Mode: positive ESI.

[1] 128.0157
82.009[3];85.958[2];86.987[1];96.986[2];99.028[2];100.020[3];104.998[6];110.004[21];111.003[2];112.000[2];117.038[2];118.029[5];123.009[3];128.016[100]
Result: Tentatively Pyrithione, On1ccccc1=S (C5H5NOS, [M+H]+). Estimated probability 0.64. Observed at 12 s.
Chance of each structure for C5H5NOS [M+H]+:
- 64% Pyrithione, On1ccccc1=S
- 36% something else
Peaks:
- 100.020: C4H6NS+ loss of CO
- 110.004: C5H4NS+ loss of H2O
- 128.016: precursor

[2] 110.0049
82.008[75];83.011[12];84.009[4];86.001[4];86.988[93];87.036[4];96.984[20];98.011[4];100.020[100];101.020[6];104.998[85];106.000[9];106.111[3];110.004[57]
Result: Best ion formula, uncertain: C5H4NS+. This ion alone may not settle the call. Much of the strong signal is not assigned to this ion. Observed at 12 s.

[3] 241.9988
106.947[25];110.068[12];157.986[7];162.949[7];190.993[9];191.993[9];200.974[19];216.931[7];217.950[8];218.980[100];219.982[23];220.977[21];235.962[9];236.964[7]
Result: Likely inorganic or metal-containing ion. This scan alone may not settle the call. Estimated probability 0.78. Observed at 13 s.

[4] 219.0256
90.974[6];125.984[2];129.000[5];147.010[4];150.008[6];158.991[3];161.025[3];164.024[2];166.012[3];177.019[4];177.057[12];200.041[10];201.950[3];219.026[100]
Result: Likely inorganic or metal-containing ion. This scan alone may not settle the call. Estimated probability 0.78. Observed at 13 s.

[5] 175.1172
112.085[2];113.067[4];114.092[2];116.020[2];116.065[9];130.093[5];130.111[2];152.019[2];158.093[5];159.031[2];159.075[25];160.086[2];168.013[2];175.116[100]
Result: Ion formula C6H15N4O2+; adduct and structure open. Observed at 13 s.

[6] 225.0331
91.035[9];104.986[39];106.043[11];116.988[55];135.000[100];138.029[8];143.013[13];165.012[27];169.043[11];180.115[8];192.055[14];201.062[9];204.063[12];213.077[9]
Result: Neutral losses: C2H4O2 to 165.012. Candidate ion formulas, none certain: C9H9N2O3S+ (54% of fragment height). The first would be C9H8N2O3S as [M+H]+. Under C9H9N2O3S+: assigned ions: 169.043 C7H9N2OS+, 165.012 C7H5N2OS+. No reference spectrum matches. Observed at 14 s.

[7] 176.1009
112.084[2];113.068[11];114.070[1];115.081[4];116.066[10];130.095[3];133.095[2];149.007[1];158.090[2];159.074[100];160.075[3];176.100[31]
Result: Best ion formula, uncertain: C6H14N3O3+. This scan alone may not settle the call. Observed at 14 s.

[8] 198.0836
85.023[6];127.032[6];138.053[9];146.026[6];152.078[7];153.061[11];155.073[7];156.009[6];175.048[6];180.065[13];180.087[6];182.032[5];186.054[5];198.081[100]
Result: Neutral losses: CH3NO to 153.061, CH2O2 to 152.078. No formula scored well. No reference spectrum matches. Observed at 15 s.

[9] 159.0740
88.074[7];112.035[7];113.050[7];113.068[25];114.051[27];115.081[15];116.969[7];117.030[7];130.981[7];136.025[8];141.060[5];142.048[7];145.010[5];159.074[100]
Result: Neutral losses: NH3 to 142.048, CH3NO to 114.051, CH2O2 to 113.068. Small ions: 88.074 C4H10NO+. No formula scored well. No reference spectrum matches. Observed at 15 s.

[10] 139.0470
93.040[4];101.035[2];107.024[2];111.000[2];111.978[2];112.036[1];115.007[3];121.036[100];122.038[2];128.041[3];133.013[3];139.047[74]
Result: Best ion formula, uncertain: C4H8N2NaO2+. Estimated probability 0.60. Observed at 16 s.
Peaks:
- 121.036: C4H6N2NaO+ loss of H2O
- 139.047: precursor

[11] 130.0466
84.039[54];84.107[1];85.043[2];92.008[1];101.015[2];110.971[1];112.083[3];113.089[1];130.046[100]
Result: Ion formula C3H9NNaO3+; adduct and structure open. This scan alone may not settle the call. Observed at 19 s.

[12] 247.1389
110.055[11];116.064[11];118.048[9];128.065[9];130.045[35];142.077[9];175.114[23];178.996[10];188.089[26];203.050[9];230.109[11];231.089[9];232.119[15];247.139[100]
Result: Best ion formula, uncertain: C9H19N4O4+. This scan alone may not settle the call. Observed at 20 s.

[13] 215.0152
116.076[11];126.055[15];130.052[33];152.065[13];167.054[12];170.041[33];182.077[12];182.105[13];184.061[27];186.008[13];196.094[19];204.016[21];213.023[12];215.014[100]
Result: Ion formula C6H8NaO7+; adduct and structure open. This ion alone may not settle the call. Observed at 20 s.

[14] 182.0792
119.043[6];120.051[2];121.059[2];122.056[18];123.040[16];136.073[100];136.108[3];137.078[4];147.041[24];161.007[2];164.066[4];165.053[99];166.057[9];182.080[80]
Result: Best ion formula, uncertain: C9H12NO3+. This scan alone may not settle the call. Observed at 21 s.

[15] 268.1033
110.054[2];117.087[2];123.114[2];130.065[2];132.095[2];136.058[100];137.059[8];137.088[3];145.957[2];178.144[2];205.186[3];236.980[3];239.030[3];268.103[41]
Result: Likely Adenosine, Nc1ncnc2c1ncn2C1OC(CO)C(O)C1O (C10H13N5O4, [M+H]+). Estimated probability 0.77. Observed at 23 s.
Chance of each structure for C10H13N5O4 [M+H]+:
- 77% Adenosine, Nc1ncnc2c1ncn2C1OC(CO)C(O)C1O
- 23% something else

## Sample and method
Sample origin: Homo sapiens
MS platform: maXis
Run details: material: skin; clinical group: healthy
Study: DrugMetabolism
